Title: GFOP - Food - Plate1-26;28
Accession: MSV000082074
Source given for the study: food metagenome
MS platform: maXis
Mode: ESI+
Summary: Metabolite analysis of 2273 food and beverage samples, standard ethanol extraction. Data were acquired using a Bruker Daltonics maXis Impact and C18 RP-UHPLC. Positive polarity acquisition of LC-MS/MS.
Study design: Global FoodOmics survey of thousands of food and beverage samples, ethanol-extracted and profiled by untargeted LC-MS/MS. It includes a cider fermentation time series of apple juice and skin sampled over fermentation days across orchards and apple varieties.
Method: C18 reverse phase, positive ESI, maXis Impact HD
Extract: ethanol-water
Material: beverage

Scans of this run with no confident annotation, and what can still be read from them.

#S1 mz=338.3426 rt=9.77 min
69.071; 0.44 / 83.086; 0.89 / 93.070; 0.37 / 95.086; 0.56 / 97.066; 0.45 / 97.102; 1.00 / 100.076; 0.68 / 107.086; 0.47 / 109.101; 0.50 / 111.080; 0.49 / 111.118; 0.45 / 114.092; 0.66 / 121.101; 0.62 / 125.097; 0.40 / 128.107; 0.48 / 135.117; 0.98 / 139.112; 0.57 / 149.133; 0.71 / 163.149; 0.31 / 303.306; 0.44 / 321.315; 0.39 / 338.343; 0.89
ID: Precursor loses NH3 to 321.315, H2O + NH3 to 303.306. Fragments: 135.117 C10H15+, 97.102 C7H13+. Likely formula C22H43NO ([M+H]+, ion C22H44NO+). Class: Fatty Acyls. (p = 0.97)

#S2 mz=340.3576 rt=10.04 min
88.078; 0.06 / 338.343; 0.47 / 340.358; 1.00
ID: Tentative composition C22H46NO+.

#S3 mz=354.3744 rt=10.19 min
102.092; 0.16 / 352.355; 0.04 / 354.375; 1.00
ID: Tentative composition C23H48NO+. (p = 0.51).
Chance of each structure for C23H48NO [M]+: 4-methyl-4-octadecylmorpholin-4-ium, CCCCCCCCCCCCCCCCCC[N+]1(C)CCOCC1, p=0.39; none of these, p=0.61

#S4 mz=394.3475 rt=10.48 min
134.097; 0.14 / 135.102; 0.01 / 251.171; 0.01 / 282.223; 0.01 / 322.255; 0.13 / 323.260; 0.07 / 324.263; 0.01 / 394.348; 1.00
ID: Likely DODPA, CC(C)(C)CC(C)(C)c1ccc(Nc2ccc(C(C)(C)CC(C)(C)C)cc2)cc1 (C28H43N, [M+H]+). Class: Benzene and substituted derivatives. (p = 0.70).
Chance of each structure for C28H43N [M+H]+: DODPA, CC(C)(C)CC(C)(C)c1ccc(Nc2ccc(C(C)(C)CC(C)(C)C)cc2)cc1, p=0.70; CCCCCC(C)(C)c1ccc(Nc2ccc(C(C)(C)CCCCC)cc2)cc1, p=0.12; CCC(C)(C)C(C)(C)c1ccc(Nc2ccc(C(C)(C)C(C)(C)CC)cc2)cc1, p=0.04; none of these, p=0.14

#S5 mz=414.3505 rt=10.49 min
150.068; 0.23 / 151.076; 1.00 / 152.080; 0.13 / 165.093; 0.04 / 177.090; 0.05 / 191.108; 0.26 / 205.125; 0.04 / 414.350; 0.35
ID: Formula candidates: C24H49NO2P+, score 0.16.

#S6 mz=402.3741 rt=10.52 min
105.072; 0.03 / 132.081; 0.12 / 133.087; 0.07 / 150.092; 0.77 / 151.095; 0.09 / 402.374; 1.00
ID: Likely formula C27H47NO ([M+H]+, ion C27H48NO+). (p = 0.78).
Chance of each structure for C27H47NO [M+H]+: N-octadecyl-3-phenylpropanamide, CCCCCCCCCCCCCCCCCCNC(=O)CCc1ccccc1, p=0.18; CCCCCCCCCCCCCCCCCCNC(=O)c1ccc(CC)cc1 (in silico), p=0.11; none of these, p=0.71

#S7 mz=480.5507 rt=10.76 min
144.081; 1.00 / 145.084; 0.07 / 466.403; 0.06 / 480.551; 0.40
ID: Small ions: 144.081 C10H10N+. Formula candidates: C33H70N+, score 0.55.

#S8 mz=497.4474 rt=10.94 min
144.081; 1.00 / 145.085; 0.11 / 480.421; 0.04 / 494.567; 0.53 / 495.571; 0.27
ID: Peaks explained: 480.421 C33H54NO+, 144.081 C10H10N+. Tentatively Tricosanoic acid tryptamide, CCCCCCCCCCCCCCCCCCCCCCC(=O)NCCc1c[nH]c2ccccc12 or a related isomer (C33H56N2O, [M+H]+). Class: Indoles and derivatives. (p = 0.62).
Chance of each structure for C33H56N2O [M+H]+: Tricosanoic acid tryptamide, CCCCCCCCCCCCCCCCCCCCCCC(=O)NCCc1c[nH]c2ccccc12, p=0.62; none of these, p=0.38

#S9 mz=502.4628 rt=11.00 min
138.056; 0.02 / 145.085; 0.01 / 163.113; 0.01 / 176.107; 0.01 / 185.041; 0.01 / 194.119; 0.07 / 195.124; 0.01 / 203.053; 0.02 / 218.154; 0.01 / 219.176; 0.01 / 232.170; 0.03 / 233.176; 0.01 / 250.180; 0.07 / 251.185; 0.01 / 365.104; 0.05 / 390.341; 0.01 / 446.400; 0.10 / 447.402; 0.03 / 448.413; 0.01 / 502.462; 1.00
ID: Precursor loses C4H8 to 446.400. Tentative composition C33H60NO2+. (p = 0.70).
Chance of each structure for C33H59NO2 [M+H]+: CCCCCCCCCCCCCCCCCCN(C)C(=O)Cc1c(C)cc(C(C)(C)C)c(O)c1C, p=0.11; 3-(3,5-ditert-butyl-4-hydroxyphenyl)-N-hexadecylpropanamide, CCCCCCCCCCCCCCCCNC(=O)CCc1cc(C(C)(C)C)c(O)c(C(C)(C)C)c1, p=0.03; none of these, p=0.86

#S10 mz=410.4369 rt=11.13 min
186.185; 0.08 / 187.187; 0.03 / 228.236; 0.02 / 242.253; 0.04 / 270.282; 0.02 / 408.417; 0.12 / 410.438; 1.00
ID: The ion is C27H56NO+. A better scan would help confirm this.

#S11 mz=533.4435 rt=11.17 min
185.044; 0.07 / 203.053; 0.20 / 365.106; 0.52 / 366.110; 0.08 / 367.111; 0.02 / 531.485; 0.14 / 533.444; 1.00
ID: The ion is C34H58N2NaO+. This ion alone may not settle the call.

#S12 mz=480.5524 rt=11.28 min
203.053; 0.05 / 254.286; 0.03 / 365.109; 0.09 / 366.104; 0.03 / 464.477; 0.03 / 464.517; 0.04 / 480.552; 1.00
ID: Tentative composition C33H70N+. A better scan would help confirm this.

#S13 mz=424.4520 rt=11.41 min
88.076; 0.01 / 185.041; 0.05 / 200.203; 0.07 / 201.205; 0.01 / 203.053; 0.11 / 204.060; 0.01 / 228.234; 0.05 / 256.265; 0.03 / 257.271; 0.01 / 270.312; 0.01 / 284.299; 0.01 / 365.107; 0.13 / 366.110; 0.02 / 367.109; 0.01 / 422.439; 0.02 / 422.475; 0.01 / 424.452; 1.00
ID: The ion is C28H58NO+. A better scan would help confirm this.

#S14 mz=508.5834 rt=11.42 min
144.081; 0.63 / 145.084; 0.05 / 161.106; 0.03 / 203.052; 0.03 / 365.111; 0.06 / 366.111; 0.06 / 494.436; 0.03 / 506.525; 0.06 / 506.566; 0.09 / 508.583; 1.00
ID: Tentative composition C35H74N+. A better scan would help confirm this.

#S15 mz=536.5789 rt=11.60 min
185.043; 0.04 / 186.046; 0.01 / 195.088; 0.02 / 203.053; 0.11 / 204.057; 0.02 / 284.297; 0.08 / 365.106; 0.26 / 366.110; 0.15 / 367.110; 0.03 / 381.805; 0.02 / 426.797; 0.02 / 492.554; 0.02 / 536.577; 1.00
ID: Tentative composition C36H74NO+. A better scan would help confirm this.

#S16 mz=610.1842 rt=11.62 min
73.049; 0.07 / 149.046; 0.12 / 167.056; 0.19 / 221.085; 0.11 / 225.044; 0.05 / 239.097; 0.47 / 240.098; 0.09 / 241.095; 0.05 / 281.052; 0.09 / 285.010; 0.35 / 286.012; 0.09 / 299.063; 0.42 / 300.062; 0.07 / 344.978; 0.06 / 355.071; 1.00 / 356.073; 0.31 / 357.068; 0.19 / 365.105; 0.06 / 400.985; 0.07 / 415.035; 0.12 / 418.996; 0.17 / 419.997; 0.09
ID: Reads as siloxane background ion. A better scan would help confirm this. (p = 0.93)

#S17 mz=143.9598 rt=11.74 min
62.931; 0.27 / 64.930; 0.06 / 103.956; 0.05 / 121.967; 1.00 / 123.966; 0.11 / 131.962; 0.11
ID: Reads as inorganic or metal-containing ion. (p = 0.80)

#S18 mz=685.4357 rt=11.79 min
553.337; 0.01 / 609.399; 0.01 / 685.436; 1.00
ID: Tentative composition C42H63NaO4P+. This ion alone may not settle the call.

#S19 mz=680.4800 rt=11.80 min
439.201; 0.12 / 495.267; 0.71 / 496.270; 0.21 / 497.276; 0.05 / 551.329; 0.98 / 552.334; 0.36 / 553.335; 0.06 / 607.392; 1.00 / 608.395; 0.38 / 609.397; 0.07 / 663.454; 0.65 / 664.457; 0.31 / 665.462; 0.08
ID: Precursor loses NH3 to 663.454. Assigned ions: 607.392 C38H56O4P+, 551.329 C34H48O4P+. [M+NH4]+ of C42H63O4P; best candidate, uncertain: Tris(2,4-di-tert-butylphenyl)phosphate, CC(C)(C)c1ccc(OP(=O)(Oc2ccc(C(C)(C)C)cc2C(C)(C)C)Oc2ccc(C(C)(C)C)cc2C(C)(C)C)c(C(C)(C)C)c1. (p = 0.69).
Chance of each structure for C42H63O4P [M+NH4]+: Tris(2,4-di-tert-butylphenyl)phosphate, CC(C)(C)c1ccc(OP(=O)(Oc2ccc(C(C)(C)C)cc2C(C)(C)C)Oc2ccc(C(C)(C)C)cc2C(C)(C)C)c(C(C)(C)C)c1, p=0.69; tris(3,5-ditert-butylphenyl) phosphate, CC(C)(C)c1cc(OP(=O)(Oc2cc(C(C)(C)C)cc(C(C)(C)C)c2)Oc2cc(C(C)(C)C)cc(C(C)(C)C)c2)cc(C(C)(C)C)c1, p=0.04; none of these, p=0.27

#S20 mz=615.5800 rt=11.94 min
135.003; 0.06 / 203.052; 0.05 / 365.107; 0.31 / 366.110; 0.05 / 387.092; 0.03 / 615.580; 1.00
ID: The ion is C38H76N2NaO2+. This ion alone may not settle the call.

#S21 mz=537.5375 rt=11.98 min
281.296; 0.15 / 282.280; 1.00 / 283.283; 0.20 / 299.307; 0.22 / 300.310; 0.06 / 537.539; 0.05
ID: Fragments: 299.307 C18H39N2O+, 282.280 C18H36NO+. Tentatively N-[2-(hexadecanoylamino)ethyl]hexadecanamide, CCCCCCCCCCCCCCCC(=O)NCCNC(=O)CCCCCCCCCCCCCCC or a related isomer (C34H68N2O2, [M+H]+). Class: Fatty Acyls. (p = 0.68).
Chance of each structure for C34H68N2O2 [M+H]+: N-[2-(hexadecanoylamino)ethyl]hexadecanamide, CCCCCCCCCCCCCCCC(=O)NCCNC(=O)CCCCCCCCCCCCCCC, p=0.68; none of these, p=0.32

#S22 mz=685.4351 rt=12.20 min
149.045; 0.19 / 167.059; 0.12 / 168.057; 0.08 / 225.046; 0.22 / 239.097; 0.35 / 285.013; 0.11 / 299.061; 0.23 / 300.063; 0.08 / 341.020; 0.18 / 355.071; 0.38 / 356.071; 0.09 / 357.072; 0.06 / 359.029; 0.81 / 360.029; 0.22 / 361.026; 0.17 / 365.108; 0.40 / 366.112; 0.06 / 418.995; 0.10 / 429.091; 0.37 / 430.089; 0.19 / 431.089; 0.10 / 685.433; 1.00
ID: Reads as siloxane background ion. (p = 0.95)
